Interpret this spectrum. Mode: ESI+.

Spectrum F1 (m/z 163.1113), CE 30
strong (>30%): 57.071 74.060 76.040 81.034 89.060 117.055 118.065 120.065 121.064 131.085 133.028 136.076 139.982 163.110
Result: Tentative composition C11H15O+. The spectrum may be mixed. RT 178 s.

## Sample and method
Species: Mus musculus
Mass spectrometer: Thermo Q Exactive Orbitrap
Sample: strain: C57BL/6; method: positive mode; time: day 21 after surgery; treatment: unilateral ischemia-reperfusion (UIR); material: kidney; surgery: UIR
Project: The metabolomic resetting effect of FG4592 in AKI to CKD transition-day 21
